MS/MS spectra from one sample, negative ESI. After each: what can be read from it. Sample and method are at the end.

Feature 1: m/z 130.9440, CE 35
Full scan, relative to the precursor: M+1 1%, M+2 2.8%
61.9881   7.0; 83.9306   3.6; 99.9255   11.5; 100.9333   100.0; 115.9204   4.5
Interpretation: Reads as inorganic or metal-containing ion. (p = 0.80). tR 11.8 min.

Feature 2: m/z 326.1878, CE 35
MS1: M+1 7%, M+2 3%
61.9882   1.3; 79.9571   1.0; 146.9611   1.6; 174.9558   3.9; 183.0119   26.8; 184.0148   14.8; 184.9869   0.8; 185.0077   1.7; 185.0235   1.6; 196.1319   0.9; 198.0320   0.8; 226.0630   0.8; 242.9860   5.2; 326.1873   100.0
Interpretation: [M-H]- of C18H30O3S; a weak lead is 4-dodecan-6-ylbenzenesulfonic acid, CCCCCCC(CCCCC)c1ccc(S(=O)(=O)O)cc1 or something close to it. The selected precursor is its M+1 isotope peak. (p = 0.51). tR 11.8 min.

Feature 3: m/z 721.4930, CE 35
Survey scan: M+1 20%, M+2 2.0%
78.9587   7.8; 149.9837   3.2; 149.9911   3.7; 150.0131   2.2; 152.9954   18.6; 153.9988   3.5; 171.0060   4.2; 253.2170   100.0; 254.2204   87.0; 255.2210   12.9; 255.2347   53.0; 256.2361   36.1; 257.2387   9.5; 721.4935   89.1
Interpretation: Tentative composition C38H72O10P-. The selected precursor is its M+2 isotope peak. tR 11.8 min.

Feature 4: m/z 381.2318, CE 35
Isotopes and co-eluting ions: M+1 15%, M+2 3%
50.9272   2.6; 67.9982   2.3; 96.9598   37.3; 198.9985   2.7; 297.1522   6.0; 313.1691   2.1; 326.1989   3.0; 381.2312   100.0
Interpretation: Main product ions: 297.1522 C16H25O3S-, 96.9598 HO4S-. Tentative composition C18H37O6S-. (p = 0.71). tR 11.7 min.

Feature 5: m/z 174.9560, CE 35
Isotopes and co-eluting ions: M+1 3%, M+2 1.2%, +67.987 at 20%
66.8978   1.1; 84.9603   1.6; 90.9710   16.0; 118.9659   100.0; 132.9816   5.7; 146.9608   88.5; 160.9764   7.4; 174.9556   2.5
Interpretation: Likely calcium adduct ion: CaC3H3O6-. (p = 0.89). tR 11.7 min.

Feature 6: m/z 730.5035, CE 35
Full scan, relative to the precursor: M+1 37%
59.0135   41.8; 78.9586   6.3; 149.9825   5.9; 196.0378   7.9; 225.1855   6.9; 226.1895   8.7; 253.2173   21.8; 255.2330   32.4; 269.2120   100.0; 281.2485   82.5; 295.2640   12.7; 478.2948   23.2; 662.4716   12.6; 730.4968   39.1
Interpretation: [M-H]- of C39H74NO9P; a weak lead is CCCCCCCCC=CCCCCCCCC(=O)OC(COC(=O)CCCCCCCCCCCCCCC)COP(=O)(O)OCC(N)=O or something close to it. Class: Glycerophospholipids. (p = 0.51). tR 11.7 min.

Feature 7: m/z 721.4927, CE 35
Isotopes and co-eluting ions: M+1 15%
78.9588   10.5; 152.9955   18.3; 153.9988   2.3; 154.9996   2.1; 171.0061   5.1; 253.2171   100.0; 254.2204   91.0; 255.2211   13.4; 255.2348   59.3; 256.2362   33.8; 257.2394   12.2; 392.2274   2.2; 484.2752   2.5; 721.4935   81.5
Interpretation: The ion is C38H72O10P-. The selected precursor is its M+2 isotope peak. tR 11.7 min.

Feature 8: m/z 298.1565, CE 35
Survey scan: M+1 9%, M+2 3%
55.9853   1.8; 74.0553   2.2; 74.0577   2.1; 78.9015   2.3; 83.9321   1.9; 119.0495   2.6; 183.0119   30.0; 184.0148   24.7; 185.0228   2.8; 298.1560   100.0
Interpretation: C16H25O3S-; most likely C16H26O3S as [M-H]-. No structure assigned. The selected precursor is its M+1 isotope peak. (p = 0.93). tR 11.7 min.

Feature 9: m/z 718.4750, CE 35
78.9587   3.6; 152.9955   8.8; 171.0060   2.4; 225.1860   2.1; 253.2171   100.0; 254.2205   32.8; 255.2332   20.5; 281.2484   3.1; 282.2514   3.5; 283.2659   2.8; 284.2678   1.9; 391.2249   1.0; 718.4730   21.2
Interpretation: Tentative composition C38H70O10P-. tR 11.7 min.

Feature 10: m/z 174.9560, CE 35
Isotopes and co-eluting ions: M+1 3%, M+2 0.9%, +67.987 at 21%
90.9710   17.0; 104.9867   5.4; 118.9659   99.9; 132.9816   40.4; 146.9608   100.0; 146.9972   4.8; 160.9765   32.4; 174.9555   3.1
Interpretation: Likely calcium adduct ion: CaC3H3O6-. (p = 0.89). tR 11.8 min.

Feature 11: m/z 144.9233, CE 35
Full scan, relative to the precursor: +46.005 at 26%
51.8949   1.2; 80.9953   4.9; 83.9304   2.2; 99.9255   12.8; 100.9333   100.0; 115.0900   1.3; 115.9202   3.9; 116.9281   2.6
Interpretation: Reads as inorganic or metal-containing ion. (p = 0.80). tR 11.7 min.

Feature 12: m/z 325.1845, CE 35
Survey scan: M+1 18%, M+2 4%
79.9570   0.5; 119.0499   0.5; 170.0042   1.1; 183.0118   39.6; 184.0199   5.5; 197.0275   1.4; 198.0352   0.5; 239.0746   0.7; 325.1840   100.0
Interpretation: [M-H]- of C18H30O3S; a weak lead is 4-dodecan-6-ylbenzenesulfonic acid, CCCCCCC(CCCCC)c1ccc(S(=O)(=O)O)cc1 or something close to it. Class: Benzene and substituted derivatives. (p = 0.52). tR 11.8 min.
Candidates for C18H30O3S [M-H]-, with the chance of each: 4-dodecan-3-ylbenzenesulfonic acid, CCCCCCCCCC(CC)c1ccc(S(=O)(=O)O)cc1: 30%; 4-dodecan-2-ylbenzenesulfonic acid, CCCCCCCCCCC(C)c1ccc(S(=O)(=O)O)cc1: 9%; 4-dodecan-6-ylbenzenesulfonic acid, CCCCCCC(CCCCC)c1ccc(S(=O)(=O)O)cc1: 3%; 4-(4,6,8-trimethylnonan-3-yl)benzenesulfonic acid, CCC(c1ccc(S(=O)(=O)O)cc1)C(C)CC(C)CC(C)C: 3%; other: 55%

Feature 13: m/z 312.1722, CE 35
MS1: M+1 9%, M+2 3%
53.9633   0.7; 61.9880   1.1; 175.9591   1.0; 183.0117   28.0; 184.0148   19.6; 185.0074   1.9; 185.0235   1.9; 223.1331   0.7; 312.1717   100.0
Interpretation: C17H27O3S-; most likely C17H28O3S as [M-H]-. No structure assigned. Class: Benzene and substituted derivatives. The selected precursor is its M+1 isotope peak. (p = 0.93). tR 11.7 min.

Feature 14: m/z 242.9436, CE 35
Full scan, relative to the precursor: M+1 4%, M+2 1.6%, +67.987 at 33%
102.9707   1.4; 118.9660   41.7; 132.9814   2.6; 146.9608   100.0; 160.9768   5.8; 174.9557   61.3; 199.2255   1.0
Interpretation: Reads as inorganic or metal-containing ion. (p = 0.80). tR 11.8 min.

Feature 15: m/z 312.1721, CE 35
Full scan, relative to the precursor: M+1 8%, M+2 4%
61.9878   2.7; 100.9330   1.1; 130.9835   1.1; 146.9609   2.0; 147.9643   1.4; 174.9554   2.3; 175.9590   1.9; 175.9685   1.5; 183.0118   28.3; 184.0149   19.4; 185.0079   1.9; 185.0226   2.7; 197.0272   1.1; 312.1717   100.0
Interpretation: C17H27O3S-; most likely C17H28O3S as [M-H]-. No structure assigned. The selected precursor is its M+1 isotope peak. (p = 0.93). tR 11.8 min.

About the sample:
Organism: Vibrio cholerae
Instrument: Thermo Fusion Orbitrap
This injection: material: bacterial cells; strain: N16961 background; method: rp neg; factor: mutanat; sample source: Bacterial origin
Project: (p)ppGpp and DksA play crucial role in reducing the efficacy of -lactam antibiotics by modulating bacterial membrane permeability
